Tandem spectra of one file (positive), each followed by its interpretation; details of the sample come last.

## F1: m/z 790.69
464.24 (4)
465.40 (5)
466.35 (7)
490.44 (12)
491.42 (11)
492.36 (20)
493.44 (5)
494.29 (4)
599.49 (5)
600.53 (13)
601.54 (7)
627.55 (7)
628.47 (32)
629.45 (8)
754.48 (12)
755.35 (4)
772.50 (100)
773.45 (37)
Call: Best ion formula, uncertain: C49H92NO6+. It comes off at 1264 s.

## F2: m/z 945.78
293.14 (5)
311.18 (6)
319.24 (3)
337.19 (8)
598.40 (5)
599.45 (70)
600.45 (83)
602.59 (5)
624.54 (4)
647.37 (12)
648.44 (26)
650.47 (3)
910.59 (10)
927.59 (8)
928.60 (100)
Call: Best ion formula, uncertain: C61H102NO6+. The selected precursor is its M+1 isotope peak. It comes off at 1334 s.

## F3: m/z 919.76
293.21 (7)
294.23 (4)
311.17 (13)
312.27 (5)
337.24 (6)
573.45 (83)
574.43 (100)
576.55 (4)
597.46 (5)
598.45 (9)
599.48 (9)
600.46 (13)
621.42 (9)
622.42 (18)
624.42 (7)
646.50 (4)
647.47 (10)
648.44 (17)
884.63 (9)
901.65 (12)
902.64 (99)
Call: Best ion formula, uncertain: C59H100NO6+. The selected precursor is its M+1 isotope peak. It comes off at 1335 s.

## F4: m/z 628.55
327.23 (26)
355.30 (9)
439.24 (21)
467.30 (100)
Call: Best ion formula, uncertain: C37H74NO6+. A better scan would help confirm this. It comes off at 1090 s.

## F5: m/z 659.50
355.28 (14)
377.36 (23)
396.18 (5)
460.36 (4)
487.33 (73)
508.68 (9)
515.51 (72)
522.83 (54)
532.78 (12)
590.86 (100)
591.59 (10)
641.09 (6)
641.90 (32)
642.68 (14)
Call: Likely inorganic or metal-containing ion. It comes off at 1081 s.

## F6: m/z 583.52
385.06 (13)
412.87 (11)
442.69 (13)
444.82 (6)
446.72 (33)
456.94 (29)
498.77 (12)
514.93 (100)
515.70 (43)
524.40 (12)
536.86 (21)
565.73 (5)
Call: Likely inorganic or metal-containing ion. It comes off at 1118 s.

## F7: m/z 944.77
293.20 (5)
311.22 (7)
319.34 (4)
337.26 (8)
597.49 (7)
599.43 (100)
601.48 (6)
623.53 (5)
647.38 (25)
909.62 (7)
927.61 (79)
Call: C61H102NO6+; most likely C61H98O6 as [M+NH4]+. No structure assigned. It comes off at 1332 s.

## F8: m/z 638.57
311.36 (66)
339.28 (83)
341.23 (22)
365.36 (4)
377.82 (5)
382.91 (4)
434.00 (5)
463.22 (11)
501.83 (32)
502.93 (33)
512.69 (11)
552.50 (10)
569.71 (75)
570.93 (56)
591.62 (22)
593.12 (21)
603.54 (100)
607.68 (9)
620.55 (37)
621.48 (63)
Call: Best ion formula, uncertain: C39H76NO5+. It comes off at 1055 s.

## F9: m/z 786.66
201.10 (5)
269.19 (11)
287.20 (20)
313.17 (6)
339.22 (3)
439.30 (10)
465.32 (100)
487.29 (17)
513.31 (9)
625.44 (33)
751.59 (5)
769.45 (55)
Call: Best ion formula, uncertain: C49H88NO6+. It comes off at 1240 s.

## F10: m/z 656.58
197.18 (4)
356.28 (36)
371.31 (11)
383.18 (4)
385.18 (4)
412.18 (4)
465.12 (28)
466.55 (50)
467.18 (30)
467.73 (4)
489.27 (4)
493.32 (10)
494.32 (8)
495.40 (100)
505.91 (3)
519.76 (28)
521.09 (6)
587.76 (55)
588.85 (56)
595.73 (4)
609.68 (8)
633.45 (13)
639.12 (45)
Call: Best ion formula, uncertain: C39H78NO6+. A better scan would help confirm this. It comes off at 1098 s.

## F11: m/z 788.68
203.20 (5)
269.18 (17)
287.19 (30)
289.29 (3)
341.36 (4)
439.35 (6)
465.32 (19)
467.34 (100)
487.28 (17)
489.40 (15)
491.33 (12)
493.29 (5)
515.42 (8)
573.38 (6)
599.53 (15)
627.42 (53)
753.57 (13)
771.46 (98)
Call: Best ion formula, uncertain: C49H90NO6+. A better scan would help confirm this. It comes off at 1280 s.

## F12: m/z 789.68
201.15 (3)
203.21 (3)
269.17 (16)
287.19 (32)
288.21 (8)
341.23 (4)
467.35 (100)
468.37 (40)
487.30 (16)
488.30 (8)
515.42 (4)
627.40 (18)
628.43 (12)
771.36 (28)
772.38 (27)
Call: Best ion formula, uncertain: C49H90NO6+. The selected precursor is its M+1 isotope peak. It comes off at 1289 s.

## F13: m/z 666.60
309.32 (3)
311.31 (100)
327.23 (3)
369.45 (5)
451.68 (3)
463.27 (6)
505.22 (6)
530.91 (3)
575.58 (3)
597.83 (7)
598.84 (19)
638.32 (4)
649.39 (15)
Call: Best ion formula, uncertain: C41H80NO5+. A better scan would help confirm this. It comes off at 1071 s.

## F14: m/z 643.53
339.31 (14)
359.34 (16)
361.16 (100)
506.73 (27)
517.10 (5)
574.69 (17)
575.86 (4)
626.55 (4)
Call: Best ion formula, uncertain: C39H72NaO5+. This ion alone may not settle the call. It comes off at 1058 s.

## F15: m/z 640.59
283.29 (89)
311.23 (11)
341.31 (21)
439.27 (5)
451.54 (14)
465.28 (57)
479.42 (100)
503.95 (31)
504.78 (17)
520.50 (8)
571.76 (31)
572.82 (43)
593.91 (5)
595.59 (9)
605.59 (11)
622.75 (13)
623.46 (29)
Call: Best ion formula, uncertain: C39H78NO5+. It comes off at 1053 s.

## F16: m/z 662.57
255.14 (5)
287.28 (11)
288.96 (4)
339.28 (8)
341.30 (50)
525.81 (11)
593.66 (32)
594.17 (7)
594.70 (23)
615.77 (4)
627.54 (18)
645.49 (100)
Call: Best ion formula, uncertain: C41H76NO5+. It comes off at 1046 s.

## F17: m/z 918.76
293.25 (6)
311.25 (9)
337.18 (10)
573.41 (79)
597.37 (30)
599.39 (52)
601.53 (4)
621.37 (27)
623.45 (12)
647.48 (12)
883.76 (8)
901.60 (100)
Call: Best ion formula, uncertain: C59H100NO6+. It comes off at 1325 s.

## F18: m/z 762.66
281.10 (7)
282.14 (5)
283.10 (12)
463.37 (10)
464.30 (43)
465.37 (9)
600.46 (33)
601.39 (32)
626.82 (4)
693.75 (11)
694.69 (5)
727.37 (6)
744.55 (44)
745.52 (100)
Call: Best ion formula, uncertain: C47H88NO6+. A better scan would help confirm this. It comes off at 1189 s.

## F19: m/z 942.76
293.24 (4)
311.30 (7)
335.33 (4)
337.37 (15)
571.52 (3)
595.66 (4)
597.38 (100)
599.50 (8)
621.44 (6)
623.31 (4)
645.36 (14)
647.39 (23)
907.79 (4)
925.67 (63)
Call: Best ion formula, uncertain: C61H100NO6+. A better scan would help confirm this. It comes off at 1299 s.

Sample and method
Organism or sample type: Mus musculus
MS platform: LTQ-FT Thermo Scientific
Preparation in this study: Lipid droplets isolated from mouse liver, lipids extracted, diluted 1:50 for TG and 1:3 for phospholipids; reverse-phase C18 UHPLC (Hypersil GOLD) with positive ESI on LTQ-FT Ultra.
Run details: genotype: wild type; material: hepatocyte lipid droplets; treatment: fed normal chow diet; method: TG positive mode LC-MS, LTQ ion trap
Study: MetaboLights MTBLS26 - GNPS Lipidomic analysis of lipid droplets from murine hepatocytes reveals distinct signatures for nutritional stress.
